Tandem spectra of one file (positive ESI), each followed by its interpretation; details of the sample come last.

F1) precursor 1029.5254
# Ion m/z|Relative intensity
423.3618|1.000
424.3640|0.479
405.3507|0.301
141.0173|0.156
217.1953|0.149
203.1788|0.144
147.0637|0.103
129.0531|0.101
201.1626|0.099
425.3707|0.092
[M+H]+ of C51H80O21; probably Pisumsaponin I, CC1OC(OC2C(OC3C(OC4CCC5(C)C(CCC6(C)C5CC=C5C7CC(C)(C)CC(OC(=O)CC(=O)O)C7(C)CCC56C)C4(C)CO)OC(C(=O)O)C(O)C3O)OC(CO)C(O)C2O)C(O)C(O)C1O or a near isomer. Observed at 419 s.
Structure candidates for C51H80O21 [M+H]+, most likely first: 3-(4'O-Malonyl)Rha(1-2)Gal(1-2)GluA-Soyasaponenol B( NMR), CC1OC(OC2C(OC3C(OC4CCC5(C)C(CCC6(C)C5CC=C5C7CC(C)(C)CC(O)C7(C)CCC56C)C4(C)CO)OC(C(=O)O)C(O)C3O)OC(CO)C(O)C2O)C(O)C(O)C1OC(=O)CC(=O)O, p=0.30; Pisumsaponin I, CC1OC(OC2C(OC3C(OC4CCC5(C)C(CCC6(C)C5CC=C5C7CC(C)(C)CC(OC(=O)CC(=O)O)C7(C)CCC56C)C4(C)CO)OC(C(=O)O)C(O)C3O)OC(CO)C(O)C2O)C(O)C(O)C1O, p=0.15; other, p=0.55
Peaks: m/z 141.0173 C6H5O4+; m/z 201.1626 C15H21+; m/z 203.1788 C15H23+; m/z 217.1953 C16H25+; m/z 405.3507 C30H45+; m/z 423.3618 C30H47O+

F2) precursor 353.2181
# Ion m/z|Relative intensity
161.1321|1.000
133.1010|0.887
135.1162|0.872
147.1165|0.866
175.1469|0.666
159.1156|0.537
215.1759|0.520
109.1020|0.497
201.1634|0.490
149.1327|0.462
Fragments with one fitting formula: 161.1321 C12H17+, 159.1156 C12H15+, 149.1327 C11H17+, 147.1165 C11H15+, 135.1162 C10H15+, 133.1010 C10H13+. Ranked ion formulas (unconfirmed): C17H29N4O4+ 0.31; C16H33O8+ 0.09. Observed at 491 s.

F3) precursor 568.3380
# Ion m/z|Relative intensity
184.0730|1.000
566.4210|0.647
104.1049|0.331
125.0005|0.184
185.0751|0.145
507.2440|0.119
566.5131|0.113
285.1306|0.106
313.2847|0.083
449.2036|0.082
Likely the lipid LPC 22:6 (C30H50NO7P, [M+H]+). Observed at 534 s.

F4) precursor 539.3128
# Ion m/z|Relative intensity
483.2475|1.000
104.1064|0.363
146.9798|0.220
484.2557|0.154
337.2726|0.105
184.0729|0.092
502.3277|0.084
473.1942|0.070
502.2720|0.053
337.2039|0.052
Losses from the precursor: C4H8 to 483.2475. Fragments with one fitting formula: 104.1064 C5H14NO+. Commonly read as 104.1064 (choline), though other structures fit. Observed at 531 s.

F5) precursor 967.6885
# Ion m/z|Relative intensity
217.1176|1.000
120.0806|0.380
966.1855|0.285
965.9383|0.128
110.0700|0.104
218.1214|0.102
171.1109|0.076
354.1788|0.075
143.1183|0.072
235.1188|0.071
Fragments with one fitting formula: 143.1183 C7H15N2O+, 120.0806 C8H10N+. Commonly read as 120.0806 (phenylalanine immonium), though other structures fit. Observed at 393 s.

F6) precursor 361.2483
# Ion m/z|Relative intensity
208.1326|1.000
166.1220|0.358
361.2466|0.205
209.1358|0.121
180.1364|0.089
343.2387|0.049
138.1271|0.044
Ion C21H33N2O3+, likely [M+H]+ of C21H32N2O3; structure open. Observed at 441 s.
Structure candidates for C21H32N2O3 [M+H]+, most likely first: O=C(CN1CC2(CCCCC2)CC1=O)CN1CC2(CCCCC2)CC1=O (in silico), p=0.13; other, p=0.87
Peaks: m/z 138.1271 C9H16N+; m/z 166.1220 C10H16NO+; m/z 208.1326 C12H18NO2+; m/z 343.2387 C21H31N2O2+ loss of H2O; m/z 361.2466 precursor

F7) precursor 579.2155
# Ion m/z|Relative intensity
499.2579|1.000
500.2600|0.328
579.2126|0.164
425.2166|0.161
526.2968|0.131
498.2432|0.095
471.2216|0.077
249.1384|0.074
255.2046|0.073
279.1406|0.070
Losses from the precursor: SO3 to 499.2579. Observed at 408 s.

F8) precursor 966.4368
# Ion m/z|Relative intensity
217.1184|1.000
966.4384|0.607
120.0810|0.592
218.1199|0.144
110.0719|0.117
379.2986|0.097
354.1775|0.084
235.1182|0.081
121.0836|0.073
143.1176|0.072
Fragments with one fitting formula: 143.1176 C7H15N2O+, 120.0810 C8H10N+. Commonly read as 120.0810 (phenylalanine immonium), though other structures fit. Observed at 388 s.

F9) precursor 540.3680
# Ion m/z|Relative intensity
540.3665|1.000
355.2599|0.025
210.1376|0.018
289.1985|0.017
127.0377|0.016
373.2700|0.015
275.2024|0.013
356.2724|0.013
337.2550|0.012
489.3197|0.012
Composition C33H50NO5+; not identified further. This scan alone may not settle the call. Observed at 403 s.

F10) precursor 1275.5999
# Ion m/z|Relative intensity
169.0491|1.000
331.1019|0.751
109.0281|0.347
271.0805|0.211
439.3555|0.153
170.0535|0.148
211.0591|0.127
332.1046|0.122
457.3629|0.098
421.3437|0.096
[M+H]+ of C61H94O28; probably Soyasaponin Af, CC(=O)OCC1OC(OC2C(O)COC(OC3C(O)C(C)(C)CC4C5=CCC6C7(C)CCC(OC8OC(C(=O)O)C(O)C(O)C8OC8OC(CO)C(O)C(O)C8O)C(C)(CO)C7CCC6(C)C5(C)CCC43C)C2O)C(OC(C)=O)C(OC(C)=O)C1OC(C)=O or a near isomer. Observed at 418 s.
Structure candidates for C61H94O28 [M+H]+, most likely first: Soyasaponin Af, CC(=O)OCC1OC(OC2C(O)COC(OC3C(O)C(C)(C)CC4C5=CCC6C7(C)CCC(OC8OC(C(=O)O)C(O)C(O)C8OC8OC(CO)C(O)C(O)C8O)C(C)(CO)C7CCC6(C)C5(C)CCC43C)C2O)C(OC(C)=O)C(OC(C)=O)C1OC(C)=O, p=0.78; other, p=0.22
Peaks: m/z 109.0281 C6H5O2+; m/z 169.0491 C8H9O4+; m/z 211.0591 C10H11O5+; m/z 271.0805 C12H15O7+; m/z 331.1019 C14H19O9+; m/z 421.3437 C30H45O+; m/z 439.3555 C30H47O2+

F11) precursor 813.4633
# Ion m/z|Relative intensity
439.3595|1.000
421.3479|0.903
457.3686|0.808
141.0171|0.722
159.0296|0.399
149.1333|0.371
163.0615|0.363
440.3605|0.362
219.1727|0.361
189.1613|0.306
Not annotated. Observed at 418 s.

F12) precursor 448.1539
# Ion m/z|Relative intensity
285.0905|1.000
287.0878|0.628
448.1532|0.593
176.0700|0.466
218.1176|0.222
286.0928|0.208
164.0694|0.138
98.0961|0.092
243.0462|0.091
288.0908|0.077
[M+H]+ of C23H27Cl2N3O2, probably Aripiprazole, O=C1CCc2ccc(OCCCCN3CCN(c4cccc(Cl)c4Cl)CC3)cc2N1. Observed at 369 s.
Structure candidates for C23H27Cl2N3O2 [M+H]+, most likely first: Aripiprazole, O=C1CCc2ccc(OCCCCN3CCN(c4cccc(Cl)c4Cl)CC3)cc2N1, p=0.86; other, p=0.14
Peaks: m/z 98.0961 C6H12N+; m/z 164.0694 C9H10NO2+ (*Oc1ccc2c(c1)NC(=O)CC2); m/z 176.0700 C10H10NO2+ (*COc1ccc2c(c1)NC(=O)CC2); m/z 218.1176 C13H16NO2+ (*CCCCOc1ccc2c(c1)NC(=O)CC2); m/z 285.0905 C14H19Cl2N2+ (*CCCCN1CCN(c2cccc(Cl)c2Cl)CC1); m/z 448.1532 precursor

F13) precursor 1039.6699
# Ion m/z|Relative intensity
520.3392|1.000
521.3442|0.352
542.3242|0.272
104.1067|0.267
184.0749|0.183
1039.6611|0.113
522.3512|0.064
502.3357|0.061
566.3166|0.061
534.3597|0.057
Ion formula probably C52H101N2O14P2+. Some main peaks are unassigned, so the spectrum may be mixed. Observed at 532 s.

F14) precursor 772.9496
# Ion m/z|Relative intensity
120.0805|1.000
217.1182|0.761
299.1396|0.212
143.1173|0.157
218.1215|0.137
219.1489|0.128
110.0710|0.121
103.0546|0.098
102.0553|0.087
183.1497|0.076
Fragments with one fitting formula: 120.0805 C8H10N+, 110.0710 C5H8N3+, 103.0546 C8H7+, 102.0553 C4H8NO2+. Commonly read as 120.0805 (phenylalanine immonium), though other structures fit. Observed at 389 s.

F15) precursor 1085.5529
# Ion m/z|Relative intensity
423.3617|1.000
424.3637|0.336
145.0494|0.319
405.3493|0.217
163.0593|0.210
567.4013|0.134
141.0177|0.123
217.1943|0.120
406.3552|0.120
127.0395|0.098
Tentatively CC1=C(O)C(=O)CC(OC2CC(C)(C)CC3C4=CCC5C6(C)CCC(OC7OC(C(=O)O)C(O)C(O)C7OC7OC(CO)C(O)C(O)C7OC7OC(CO)C(O)C(O)C7O)C(C)(CO)C6CCC5(C)C4(C)CCC23C)O1 or a related isomer (C54H84O22, [M+H]+). Observed at 459 s.
Structure candidates for C54H84O22 [M+H]+, most likely first: CC1=C(O)C(=O)CC(OC2CC(C)(C)CC3C4=CCC5C6(C)CCC(OC7OC(C(=O)O)C(O)C(O)C7OC7OC(CO)C(O)C(O)C7OC7OC(CO)C(O)C(O)C7O)C(C)(CO)C6CCC5(C)C4(C)CCC23C)O1, p=0.70; CC1=C(O)C(=O)CC(OC23CCC(C)(C)CC2C2=CCC4C5(C)CCC(OC6OC(C(=O)O)C(O)C(O)C6OC6OC(CO)C(O)C(O)C6OC6OC(CO)C(O)C(O)C6O)C(C)(CO)C5CCC4(C)C2(C)CC3C)O1, p=0.07; other, p=0.23
Peaks: m/z 127.0395 C6H7O3+; m/z 141.0177 C6H5O4+; m/z 145.0494 C6H9O4+; m/z 163.0593 C6H11O5+; m/z 217.1943 C16H25+; m/z 405.3493 C30H45+; m/z 423.3617 C30H47O+

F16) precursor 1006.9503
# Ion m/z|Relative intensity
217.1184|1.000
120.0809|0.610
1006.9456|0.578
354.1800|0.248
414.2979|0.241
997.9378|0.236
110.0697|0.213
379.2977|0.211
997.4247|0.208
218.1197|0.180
Fragments with one fitting formula: 120.0809 C8H10N+. Commonly read as 120.0809 (phenylalanine immonium), though other structures fit. Observed at 389 s.

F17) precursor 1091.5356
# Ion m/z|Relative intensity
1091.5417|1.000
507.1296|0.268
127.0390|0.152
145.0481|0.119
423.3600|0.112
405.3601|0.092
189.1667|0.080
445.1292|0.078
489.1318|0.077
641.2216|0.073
Composition C54H84NaO21+; not identified further. Another ion of the same compound would help confirm this. Observed at 468 s.

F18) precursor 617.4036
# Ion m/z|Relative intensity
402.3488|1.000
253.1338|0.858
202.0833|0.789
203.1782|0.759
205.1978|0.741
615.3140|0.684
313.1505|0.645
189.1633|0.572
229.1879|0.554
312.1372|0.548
Ion formula probably C36H57O8+. Observed at 445 s.

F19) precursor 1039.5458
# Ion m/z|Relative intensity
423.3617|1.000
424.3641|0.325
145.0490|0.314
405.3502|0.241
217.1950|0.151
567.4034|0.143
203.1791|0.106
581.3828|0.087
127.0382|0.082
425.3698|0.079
[M+H]+ of C53H82O20; probably 3-Rha(1-2)Ara(1-2)GluA-22-DDMP Soyasaponenol B (NMR), CC1=C(O)C(=O)CC(OC2CC(C)(C)CC3C4=CCC5C6(C)CCC(OC7OC(C(=O)O)C(O)C(O)C7OC7OCC(O)C(O)C7OC7OC(C)C(O)C(O)C7O)C(C)(CO)C6CCC5(C)C4(C)CCC23C)O1 or a near isomer. Observed at 472 s.
Structure candidates for C53H82O20 [M+H]+, most likely first: 3-Rha(1-2)Ara(1-2)GluA-22-DDMP Soyasaponenol B (NMR), CC1=C(O)C(=O)CC(OC2CC(C)(C)CC3C4=CCC5C6(C)CCC(OC7OC(C(=O)O)C(O)C(O)C7OC7OCC(O)C(O)C7OC7OC(C)C(O)C(O)C7O)C(C)(CO)C6CCC5(C)C4(C)CCC23C)O1, p=0.80; other, p=0.20
Peaks: m/z 127.0382 C6H7O3+; m/z 145.0490 C6H9O4+; m/z 203.1791 C15H23+; m/z 217.1950 C16H25+; m/z 405.3502 C30H45+; m/z 423.3617 C30H47O+; m/z 581.3828 C36H53O6+

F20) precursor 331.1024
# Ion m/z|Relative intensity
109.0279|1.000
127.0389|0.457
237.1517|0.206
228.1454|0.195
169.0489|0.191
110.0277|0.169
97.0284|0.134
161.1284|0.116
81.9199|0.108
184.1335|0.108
Ion formula probably C14H19O9+. Observed at 400 s.
Peaks: m/z 97.0284 C5H5O2+; m/z 109.0279 C6H5O2+; m/z 127.0389 C6H7O3+; m/z 169.0489 C8H9O4+

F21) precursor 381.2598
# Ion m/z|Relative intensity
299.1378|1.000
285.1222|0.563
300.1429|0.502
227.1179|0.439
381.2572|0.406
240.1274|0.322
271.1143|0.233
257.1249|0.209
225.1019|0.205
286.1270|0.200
Unassigned. Observed at 469 s.

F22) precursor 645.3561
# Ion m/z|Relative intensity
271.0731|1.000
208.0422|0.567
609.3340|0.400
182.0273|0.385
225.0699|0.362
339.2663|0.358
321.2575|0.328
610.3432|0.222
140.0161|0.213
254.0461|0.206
Losses from the precursor: 2 H2O to 609.3340. Observed at 448 s.

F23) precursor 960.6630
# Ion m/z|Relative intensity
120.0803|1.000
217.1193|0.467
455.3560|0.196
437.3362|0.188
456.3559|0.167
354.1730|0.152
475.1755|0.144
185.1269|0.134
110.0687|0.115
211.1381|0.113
Fragments with one fitting formula: 120.0803 C8H10N+. Commonly read as 120.0803 (phenylalanine immonium), though other structures fit. Observed at 413 s.

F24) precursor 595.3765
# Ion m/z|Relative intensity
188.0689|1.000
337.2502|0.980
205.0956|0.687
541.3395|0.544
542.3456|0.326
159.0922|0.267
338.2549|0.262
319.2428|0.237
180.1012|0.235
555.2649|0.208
Tentatively Trp-CA, CC(CCC(=O)NC(Cc1c[nH]c2ccccc12)C(=O)O)C1CCC2C3C(O)CC4CC(O)CCC4(C)C3CC(O)C12C (C35H50N2O6, [M+H]+). Observed at 456 s.
Structure candidates for C35H50N2O6 [M+H]+, most likely first: Trp-CA, CC(CCC(=O)NC(Cc1c[nH]c2ccccc12)C(=O)O)C1CCC2C3C(O)CC4CC(O)CCC4(C)C3CC(O)C12C, p=0.57; other, p=0.43
Peaks: m/z 159.0922 C10H11N2+; m/z 180.1012 C10H14NO2+; m/z 205.0956 C11H13N2O2+; m/z 319.2428 C24H31+; m/z 337.2502 C24H33O+; m/z 541.3395 C35H45N2O3+ loss of 3 H2O; m/z 542.3456 C32H48NO6+ loss of C3H3N

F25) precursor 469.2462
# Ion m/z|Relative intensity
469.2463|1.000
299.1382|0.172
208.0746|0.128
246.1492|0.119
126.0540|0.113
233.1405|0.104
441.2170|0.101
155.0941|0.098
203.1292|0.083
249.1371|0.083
No annotation. Observed at 409 s.

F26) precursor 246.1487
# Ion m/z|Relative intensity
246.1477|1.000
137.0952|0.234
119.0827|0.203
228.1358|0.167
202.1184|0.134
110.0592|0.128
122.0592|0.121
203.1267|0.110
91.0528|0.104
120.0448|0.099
Composition C15H20NO2+; not identified further. Observed at 415 s.

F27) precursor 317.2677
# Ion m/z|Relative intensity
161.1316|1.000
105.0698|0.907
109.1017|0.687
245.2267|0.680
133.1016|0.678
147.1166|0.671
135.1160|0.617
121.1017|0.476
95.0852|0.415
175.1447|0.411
Ion formula probably C18H37O4+. Another ion of the same compound would help confirm this. Observed at 465 s.
Peaks: m/z 95.0852 C7H11+; m/z 105.0698 C8H9+; m/z 109.1017 C8H13+; m/z 121.1017 C9H13+; m/z 133.1016 C10H13+; m/z 135.1160 C10H15+; m/z 147.1166 C11H15+; m/z 161.1316 C12H17+; m/z 245.2267 C18H29+ loss of H8O4

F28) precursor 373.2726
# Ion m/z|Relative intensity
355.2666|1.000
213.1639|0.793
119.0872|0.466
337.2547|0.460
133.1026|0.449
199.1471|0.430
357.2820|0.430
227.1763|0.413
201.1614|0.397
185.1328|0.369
Composition C24H37O3+; not identified further. Observed at 514 s.

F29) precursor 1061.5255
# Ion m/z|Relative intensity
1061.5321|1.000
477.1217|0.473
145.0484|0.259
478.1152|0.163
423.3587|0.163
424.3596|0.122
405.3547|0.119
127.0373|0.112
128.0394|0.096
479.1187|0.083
Ion formula probably C53H82NaO20+. Observed at 475 s.
Structure candidates for C53H82O20 [M+Na]+, most likely first: 3-Rha(1-2)Ara(1-2)GluA-22-DDMP Soyasaponenol B (NMR), CC1=C(O)C(=O)CC(OC2CC(C)(C)CC3C4=CCC5C6(C)CCC(OC7OC(C(=O)O)C(O)C(O)C7OC7OCC(O)C(O)C7OC7OC(C)C(O)C(O)C7O)C(C)(CO)C6CCC5(C)C4(C)CCC23C)O1, p=0.16; other, p=0.84
Peaks: m/z 145.0484 C6H9O4+; m/z 405.3547 C23H49O5+; m/z 1061.5321 precursor

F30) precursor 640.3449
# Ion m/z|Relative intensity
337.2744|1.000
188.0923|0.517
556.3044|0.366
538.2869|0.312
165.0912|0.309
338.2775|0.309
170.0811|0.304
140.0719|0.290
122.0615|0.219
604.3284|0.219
Composition C29H55NO12P+; not identified further. This scan alone may not settle the call. Observed at 516 s.

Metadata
Listed for the study as a whole: Homo sapiens, Rattus norvegicus
Acquired on: maXis
Preparation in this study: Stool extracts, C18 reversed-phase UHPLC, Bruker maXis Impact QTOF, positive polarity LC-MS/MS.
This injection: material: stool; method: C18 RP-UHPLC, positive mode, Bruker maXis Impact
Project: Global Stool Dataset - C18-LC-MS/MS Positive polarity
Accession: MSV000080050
